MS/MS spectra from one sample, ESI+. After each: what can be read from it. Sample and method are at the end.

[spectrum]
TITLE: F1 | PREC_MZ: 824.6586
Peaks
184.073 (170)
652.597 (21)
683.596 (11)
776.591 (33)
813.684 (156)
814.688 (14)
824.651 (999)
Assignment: Likely formula C48H90NO7P ([M+H]+, ion C48H91NO7P+). tR 474 s.
Peaks: m/z 184.073 C5H15NO4P+; m/z 683.596 C45H79O4+; m/z 776.591 C46H83NO6P+; m/z 824.651 C48H91NO7P+ precursor

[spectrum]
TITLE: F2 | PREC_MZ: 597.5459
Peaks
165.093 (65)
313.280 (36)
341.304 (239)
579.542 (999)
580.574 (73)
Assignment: The ion is C37H73O5+. This ion alone may not settle the call. tR 504 s.

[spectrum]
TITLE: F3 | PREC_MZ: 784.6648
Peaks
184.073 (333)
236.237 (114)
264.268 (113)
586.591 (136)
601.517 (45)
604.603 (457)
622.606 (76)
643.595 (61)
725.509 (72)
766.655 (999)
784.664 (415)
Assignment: Neutral losses: H2O to 766.655, C6H12O6 to 604.603. No formula scored well. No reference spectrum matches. tR 475 s.

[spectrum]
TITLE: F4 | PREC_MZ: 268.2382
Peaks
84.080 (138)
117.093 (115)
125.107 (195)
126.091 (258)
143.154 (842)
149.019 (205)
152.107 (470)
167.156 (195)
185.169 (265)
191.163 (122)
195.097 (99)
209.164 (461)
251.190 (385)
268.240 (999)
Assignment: Neutral losses: C3H9N to 209.164. Low-mass fragments fit 152.107 C9H14NO+, 143.154 C8H19N2+, 125.107 C7H13N2+, 84.080 C5H10N+. Commonly read as 84.080 (lysine or pipecolate immonium), though other structures fit. Ranked ion formulas (unconfirmed): C15H30N3O+ 0.48. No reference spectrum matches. tR 510 s.

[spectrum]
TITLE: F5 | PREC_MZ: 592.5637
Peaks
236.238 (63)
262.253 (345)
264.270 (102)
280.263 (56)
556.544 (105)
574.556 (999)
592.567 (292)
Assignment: A weak lead: Cer 38:2;O2, C38H73NO3, [M+H]+. tR 455 s.
Peaks: m/z 236.238 C16H30N+; m/z 262.253 C18H32N+; m/z 264.270 C18H34N+; m/z 280.263 C18H34NO+; m/z 556.544 C38H70NO+; m/z 574.556 C38H72NO2+; m/z 592.567 C38H74NO3+ precursor

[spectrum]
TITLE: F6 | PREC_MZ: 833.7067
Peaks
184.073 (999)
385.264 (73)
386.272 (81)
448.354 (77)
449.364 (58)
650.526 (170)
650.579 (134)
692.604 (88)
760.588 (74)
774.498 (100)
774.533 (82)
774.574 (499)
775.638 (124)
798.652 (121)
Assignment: Likely formula C47H97N2O7P ([M+H]+, ion C47H98N2O7P+). tR 497 s.
Peaks: m/z 184.073 C5H15NO4P+; m/z 448.354 C24H51NO4P+

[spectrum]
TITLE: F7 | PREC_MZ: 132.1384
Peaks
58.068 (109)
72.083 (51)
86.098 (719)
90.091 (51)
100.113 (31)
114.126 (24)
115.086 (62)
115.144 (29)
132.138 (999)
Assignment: Ion formula probably C7H18NO+. The call may need more than this one scan. tR 472 s.

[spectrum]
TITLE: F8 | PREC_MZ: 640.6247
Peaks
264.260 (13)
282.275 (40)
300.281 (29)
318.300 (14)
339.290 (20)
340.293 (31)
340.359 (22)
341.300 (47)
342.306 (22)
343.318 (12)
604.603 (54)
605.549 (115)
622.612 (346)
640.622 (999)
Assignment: A weak lead: Cer 40:0;O3, C40H81NO4, [M+H]+. tR 493 s.
Peaks: m/z 318.300 C18H40NO3+; m/z 339.290 C21H39O3+; m/z 340.359 C22H46NO+; m/z 604.603 C40H78NO2+; m/z 622.612 C40H80NO3+; m/z 640.622 C40H82NO4+ precursor

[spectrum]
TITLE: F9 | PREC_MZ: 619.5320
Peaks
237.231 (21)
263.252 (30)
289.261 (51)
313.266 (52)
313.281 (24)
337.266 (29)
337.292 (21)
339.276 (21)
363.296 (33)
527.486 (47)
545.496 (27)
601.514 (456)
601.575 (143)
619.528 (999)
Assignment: The ion is C39H71O5+. A better scan would help confirm this. tR 462 s.

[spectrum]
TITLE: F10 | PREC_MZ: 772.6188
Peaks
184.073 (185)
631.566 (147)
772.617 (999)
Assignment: Likely formula C44H86NO7P ([M+H]+, ion C44H87NO7P+). tR 448 s.
Peaks: m/z 184.073 C5H15NO4P+; m/z 631.566 C41H75O4+; m/z 772.617 C44H87NO7P+ precursor

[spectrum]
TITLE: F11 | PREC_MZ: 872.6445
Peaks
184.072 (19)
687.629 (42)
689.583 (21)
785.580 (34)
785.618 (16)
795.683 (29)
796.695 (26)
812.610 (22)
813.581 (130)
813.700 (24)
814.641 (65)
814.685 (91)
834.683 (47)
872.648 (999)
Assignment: Likely the lipid PC O-42:5 (C50H92NO7P, [M+Na]+). A better scan would help confirm this. tR 502 s.
Peaks: m/z 184.072 C9H12O4+•; m/z 812.610 C48H86NaO6P+•; m/z 813.581 C47H83NaO7P+; m/z 814.641 C48H90NNaO5P+; m/z 872.648 C50H92NNaO7P+ precursor

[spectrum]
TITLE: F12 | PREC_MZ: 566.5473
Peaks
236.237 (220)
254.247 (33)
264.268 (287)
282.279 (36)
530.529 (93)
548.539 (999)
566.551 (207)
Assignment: A weak lead: Cer 36:1;O2, C36H71NO3, [M+H]+. tR 447 s.
Peaks: m/z 236.237 C16H30N+; m/z 264.268 C18H34N+; m/z 530.529 C36H68NO+; m/z 548.539 C36H70NO2+; m/z 566.551 C36H72NO3+ precursor

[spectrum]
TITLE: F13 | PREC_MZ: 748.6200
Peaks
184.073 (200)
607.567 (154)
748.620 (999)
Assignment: A weak lead: PC O-34:0, C42H86NO7P, [M+H]+. tR 475 s.
Peaks: m/z 184.073 C5H15NO4P+; m/z 607.567 C39H75O4+; m/z 748.620 C42H87NO7P+ precursor

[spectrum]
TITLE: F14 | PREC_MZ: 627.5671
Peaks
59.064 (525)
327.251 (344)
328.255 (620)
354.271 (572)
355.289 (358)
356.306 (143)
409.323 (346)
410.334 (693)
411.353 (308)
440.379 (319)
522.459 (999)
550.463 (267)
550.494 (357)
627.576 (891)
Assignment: Ion formula probably C37H75N2O5+. This ion alone may not settle the call. tR 473 s.

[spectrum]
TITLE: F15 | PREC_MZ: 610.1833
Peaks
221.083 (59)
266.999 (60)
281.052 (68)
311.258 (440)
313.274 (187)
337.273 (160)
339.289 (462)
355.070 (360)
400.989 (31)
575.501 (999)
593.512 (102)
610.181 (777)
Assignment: Likely siloxane background ion. tR 449 s.

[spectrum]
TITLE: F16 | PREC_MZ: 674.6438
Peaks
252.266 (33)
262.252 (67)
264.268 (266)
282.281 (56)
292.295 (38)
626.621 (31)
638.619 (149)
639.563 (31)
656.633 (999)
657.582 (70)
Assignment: A weak lead: Cer 44:3;O2, C44H83NO3, [M+H]+. tR 513 s.
Peaks: m/z 262.252 C18H32N+; m/z 264.268 C18H34N+; m/z 638.619 C44H80NO+; m/z 656.633 C44H82NO2+

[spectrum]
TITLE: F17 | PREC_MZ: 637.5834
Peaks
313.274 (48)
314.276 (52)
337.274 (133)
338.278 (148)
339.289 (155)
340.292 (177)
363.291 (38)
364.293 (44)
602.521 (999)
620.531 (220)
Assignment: Ion formula probably C39H77N2O4+. Some main peaks are unassigned, so the spectrum may be mixed. tR 462 s.

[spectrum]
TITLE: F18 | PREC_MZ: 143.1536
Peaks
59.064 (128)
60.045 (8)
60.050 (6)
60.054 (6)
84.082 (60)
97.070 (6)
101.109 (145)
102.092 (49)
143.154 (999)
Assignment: Ion formula probably C8H19N2+. The call may need more than this one scan. tR 500 s.

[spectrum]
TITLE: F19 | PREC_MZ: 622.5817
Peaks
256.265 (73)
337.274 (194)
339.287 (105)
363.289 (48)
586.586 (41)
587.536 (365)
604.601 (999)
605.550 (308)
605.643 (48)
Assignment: The ion is C39H76NO4+. tR 490 s.

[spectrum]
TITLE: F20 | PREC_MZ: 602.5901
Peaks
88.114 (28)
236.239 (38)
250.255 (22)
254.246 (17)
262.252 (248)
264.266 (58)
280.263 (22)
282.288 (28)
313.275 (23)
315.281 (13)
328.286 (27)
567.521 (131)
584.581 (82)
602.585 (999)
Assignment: Ion formula probably C40H76NO2+. A better scan would help confirm this. tR 482 s.

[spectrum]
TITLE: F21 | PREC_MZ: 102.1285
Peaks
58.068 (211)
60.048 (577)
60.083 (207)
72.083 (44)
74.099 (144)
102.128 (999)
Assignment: Ion formula probably C6H16N+. tR 503 s.

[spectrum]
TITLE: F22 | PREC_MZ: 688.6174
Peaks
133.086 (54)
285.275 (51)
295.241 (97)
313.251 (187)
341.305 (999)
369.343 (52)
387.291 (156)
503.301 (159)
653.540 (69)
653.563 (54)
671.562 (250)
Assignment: Ion formula probably C42H83NNaO4+. This ion alone may not settle the call. tR 493 s.
Peaks: m/z 341.305 C21H41O3+

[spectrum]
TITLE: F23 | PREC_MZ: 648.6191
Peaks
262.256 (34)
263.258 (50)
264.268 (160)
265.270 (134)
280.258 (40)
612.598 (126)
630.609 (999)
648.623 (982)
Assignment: Ion formula probably C42H80NO3+. The selected precursor is its M+2 isotope peak. tR 489 s.

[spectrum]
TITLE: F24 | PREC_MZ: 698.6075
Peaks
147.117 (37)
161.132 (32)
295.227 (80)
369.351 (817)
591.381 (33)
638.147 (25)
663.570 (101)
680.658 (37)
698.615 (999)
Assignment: Neutral losses: H2O + NH3 to 663.570. Ranked ion formulas (unconfirmed): C40H80N3O6+ 0.12. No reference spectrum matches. tR 511 s.

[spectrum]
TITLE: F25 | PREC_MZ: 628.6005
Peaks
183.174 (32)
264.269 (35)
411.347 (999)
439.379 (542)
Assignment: Ion formula probably C42H78NO2+. A better scan would help confirm this. Some main peaks are unassigned, so the spectrum may be mixed. tR 489 s.

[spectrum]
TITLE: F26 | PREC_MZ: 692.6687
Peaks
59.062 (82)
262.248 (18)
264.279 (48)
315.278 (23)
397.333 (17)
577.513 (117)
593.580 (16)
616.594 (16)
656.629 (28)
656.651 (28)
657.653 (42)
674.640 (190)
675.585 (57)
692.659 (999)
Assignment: Likely inorganic or metal-containing ion. tR 496 s.

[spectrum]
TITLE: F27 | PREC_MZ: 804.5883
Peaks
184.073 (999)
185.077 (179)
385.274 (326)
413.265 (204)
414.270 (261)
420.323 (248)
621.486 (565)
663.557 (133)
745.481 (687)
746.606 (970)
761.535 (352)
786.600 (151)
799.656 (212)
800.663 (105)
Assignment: Ion formula probably C47H83NO7P+. Likely class: Glycerophospholipids. A better scan would help confirm this. tR 469 s.
Peaks: m/z 184.073 C5H15NO4P+; m/z 385.274 C25H37O3+; m/z 413.265 C19H42O7P+; m/z 420.323 C22H47NO4P+; m/z 761.535 C44H76NO7P+•

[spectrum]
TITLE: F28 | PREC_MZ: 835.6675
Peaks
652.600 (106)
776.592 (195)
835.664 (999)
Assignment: Likely formula C47H93N2O6P ([M+Na]+, ion C47H93N2NaO6P+). tR 474 s.
Peaks: m/z 776.592 C44H84NNaO6P+; m/z 835.664 C47H93N2NaO6P+ precursor

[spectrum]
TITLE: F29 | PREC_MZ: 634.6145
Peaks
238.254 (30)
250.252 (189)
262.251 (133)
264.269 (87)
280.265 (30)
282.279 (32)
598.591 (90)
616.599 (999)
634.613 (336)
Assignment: The ion is C41H80NO3+. tR 496 s.

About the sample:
Sample origin: Homo sapiens
Method: positive mode
Clinical group: Sudden Infant Death Syndrome
Material: postmortem serum
Dataset: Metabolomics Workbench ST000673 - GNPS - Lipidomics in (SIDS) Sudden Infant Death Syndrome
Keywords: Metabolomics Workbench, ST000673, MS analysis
